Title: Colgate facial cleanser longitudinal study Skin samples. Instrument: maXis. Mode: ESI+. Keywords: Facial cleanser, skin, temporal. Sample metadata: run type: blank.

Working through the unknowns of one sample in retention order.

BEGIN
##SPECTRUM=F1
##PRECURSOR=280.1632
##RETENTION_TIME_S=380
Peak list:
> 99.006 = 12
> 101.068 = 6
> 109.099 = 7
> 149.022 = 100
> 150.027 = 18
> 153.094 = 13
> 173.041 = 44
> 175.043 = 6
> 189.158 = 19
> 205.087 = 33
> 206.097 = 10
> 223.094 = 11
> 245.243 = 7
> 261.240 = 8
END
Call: Ion formula probably C16H23O4+. What was isolated is the M+1 isotope of that ion.

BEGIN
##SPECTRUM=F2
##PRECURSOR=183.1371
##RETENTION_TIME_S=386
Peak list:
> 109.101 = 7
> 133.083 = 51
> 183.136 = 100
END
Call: Ion formula probably C11H19O2+. May be an in-source fragment.

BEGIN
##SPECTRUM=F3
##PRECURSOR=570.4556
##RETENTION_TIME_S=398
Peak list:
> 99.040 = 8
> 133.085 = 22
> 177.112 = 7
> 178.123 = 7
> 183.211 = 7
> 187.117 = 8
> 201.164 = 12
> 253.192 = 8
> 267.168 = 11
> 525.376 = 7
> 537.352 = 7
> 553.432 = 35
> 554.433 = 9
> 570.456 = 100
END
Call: The ion is C29H64NO9+. This scan alone may not settle the call.

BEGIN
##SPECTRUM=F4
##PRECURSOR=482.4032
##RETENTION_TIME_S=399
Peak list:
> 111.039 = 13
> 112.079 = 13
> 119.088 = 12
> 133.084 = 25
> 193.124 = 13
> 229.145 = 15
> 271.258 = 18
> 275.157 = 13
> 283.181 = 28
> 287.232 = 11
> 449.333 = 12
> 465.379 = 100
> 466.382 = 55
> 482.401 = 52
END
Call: Ion formula probably C25H56NO7+. This ion alone may not settle the call.

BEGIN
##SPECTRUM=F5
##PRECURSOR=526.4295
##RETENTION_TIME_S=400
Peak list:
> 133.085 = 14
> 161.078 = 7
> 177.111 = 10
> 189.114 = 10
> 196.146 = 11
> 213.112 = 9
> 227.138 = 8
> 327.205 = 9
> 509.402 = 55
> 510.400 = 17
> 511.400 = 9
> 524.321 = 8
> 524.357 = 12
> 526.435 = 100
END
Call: Ion formula probably C27H60NO8+. This ion alone may not settle the call.
Peak assignments: 526.435: precursor | 510.400: C26H56NO8+ (loss of CH4) | 509.402: C27H57O8+ (loss of NH3) | 213.112: C11H17O4+

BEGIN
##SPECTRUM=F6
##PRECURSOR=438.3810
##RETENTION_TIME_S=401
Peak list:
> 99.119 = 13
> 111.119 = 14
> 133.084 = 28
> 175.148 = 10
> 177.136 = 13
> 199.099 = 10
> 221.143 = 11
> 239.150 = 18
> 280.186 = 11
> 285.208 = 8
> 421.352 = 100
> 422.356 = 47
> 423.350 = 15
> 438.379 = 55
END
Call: Ion formula probably C23H52NO6+. The call may need more than this one scan.
Peak assignments: 438.379: precursor | 421.352: C23H49O6+ (loss of NH3) | 239.150: C10H23O6+ | 175.148: C13H19+
Structure candidates for C23H48O6 [M+NH4]+, most likely first: 2-[2-[2-[2-(2-tridecoxyethoxy)ethoxy]ethoxy]ethoxy]ethanol, CCCCCCCCCCCCCOCCOCCOCCOCCOCCO 15% | none of these 85%

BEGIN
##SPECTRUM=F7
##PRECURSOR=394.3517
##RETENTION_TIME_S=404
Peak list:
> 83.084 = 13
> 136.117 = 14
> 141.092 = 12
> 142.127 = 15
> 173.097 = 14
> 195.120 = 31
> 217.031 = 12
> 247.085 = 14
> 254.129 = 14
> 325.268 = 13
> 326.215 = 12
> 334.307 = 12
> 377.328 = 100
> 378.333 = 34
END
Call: Ion formula probably C21H48NO5+. This ion alone may not settle the call.

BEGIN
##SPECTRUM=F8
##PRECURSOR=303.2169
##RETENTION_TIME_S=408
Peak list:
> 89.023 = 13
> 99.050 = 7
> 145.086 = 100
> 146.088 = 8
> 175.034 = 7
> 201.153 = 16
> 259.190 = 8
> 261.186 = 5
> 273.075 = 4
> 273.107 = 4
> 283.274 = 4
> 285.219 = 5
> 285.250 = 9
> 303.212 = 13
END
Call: Ion formula probably C16H31O5+. This scan alone may not settle the call.
Peak assignments: 259.190: C14H27O4+ (loss of C2H4O) | 145.086: C7H13O3+ | 89.023: C3H5O3+

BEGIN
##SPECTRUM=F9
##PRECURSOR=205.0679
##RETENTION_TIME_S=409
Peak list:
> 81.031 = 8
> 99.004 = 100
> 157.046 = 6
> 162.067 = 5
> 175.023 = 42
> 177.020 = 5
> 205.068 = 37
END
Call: The ion is C6H14NaO6+. This scan alone may not settle the call.
Peak assignments: 205.068: precursor | 157.046: C5H10NaO4+ (loss of CH4O2) | 99.004: C2H4NaO3+ | 81.031: C3H6NaO+

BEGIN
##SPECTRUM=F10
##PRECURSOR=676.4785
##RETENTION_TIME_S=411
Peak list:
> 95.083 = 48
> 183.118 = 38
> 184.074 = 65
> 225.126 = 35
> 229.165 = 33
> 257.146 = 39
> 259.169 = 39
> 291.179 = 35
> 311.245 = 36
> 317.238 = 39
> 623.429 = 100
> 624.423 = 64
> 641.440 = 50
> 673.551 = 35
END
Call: Precursor loses H2O + NH3 to 641.440. Formula: undetermined. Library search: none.

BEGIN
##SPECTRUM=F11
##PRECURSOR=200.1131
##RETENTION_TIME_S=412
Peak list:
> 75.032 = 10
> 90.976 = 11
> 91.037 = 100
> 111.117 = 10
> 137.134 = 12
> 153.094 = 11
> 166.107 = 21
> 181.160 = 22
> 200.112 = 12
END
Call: Ion formula probably C6H18NO6+. This ion alone may not settle the call. Much of the strong signal is not assigned to this ion.

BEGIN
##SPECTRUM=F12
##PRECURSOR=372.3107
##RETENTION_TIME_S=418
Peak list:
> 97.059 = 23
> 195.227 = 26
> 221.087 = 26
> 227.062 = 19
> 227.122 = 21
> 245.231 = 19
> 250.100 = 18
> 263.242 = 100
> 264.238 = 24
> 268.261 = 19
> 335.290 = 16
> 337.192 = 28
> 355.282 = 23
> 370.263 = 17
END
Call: Ion formula probably C21H42NO4+. Much of the strong signal is not assigned to this ion.

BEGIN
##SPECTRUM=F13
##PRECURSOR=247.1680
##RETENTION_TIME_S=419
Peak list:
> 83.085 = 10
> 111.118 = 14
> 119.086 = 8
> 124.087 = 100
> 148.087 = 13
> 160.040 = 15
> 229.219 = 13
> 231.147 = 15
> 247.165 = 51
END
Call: Ion formula probably C12H19N6+. This scan alone may not settle the call.
Peak assignments: 247.165: precursor | 148.087: C8H10N3+ (loss of C4H9N3) | 124.087: C6H10N3+ | 111.118: C8H15+ | 83.085: C6H11+

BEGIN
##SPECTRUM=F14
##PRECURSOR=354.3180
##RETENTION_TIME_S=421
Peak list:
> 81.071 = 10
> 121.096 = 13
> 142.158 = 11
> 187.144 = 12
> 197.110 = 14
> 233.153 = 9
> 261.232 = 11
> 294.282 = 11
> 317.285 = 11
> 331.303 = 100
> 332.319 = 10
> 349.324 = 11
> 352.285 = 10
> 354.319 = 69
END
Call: Fragments with one fitting formula: 142.158 C9H20N+, 121.096 C4H13N2O2+, 81.071 C6H9+. Formula: undetermined. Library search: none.

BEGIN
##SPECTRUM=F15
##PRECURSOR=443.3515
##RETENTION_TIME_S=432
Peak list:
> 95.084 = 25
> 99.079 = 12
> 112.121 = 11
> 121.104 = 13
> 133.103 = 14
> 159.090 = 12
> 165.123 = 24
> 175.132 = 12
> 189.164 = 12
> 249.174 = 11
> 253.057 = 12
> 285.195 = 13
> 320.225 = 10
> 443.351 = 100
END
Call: Ion formula probably C29H47O3+.
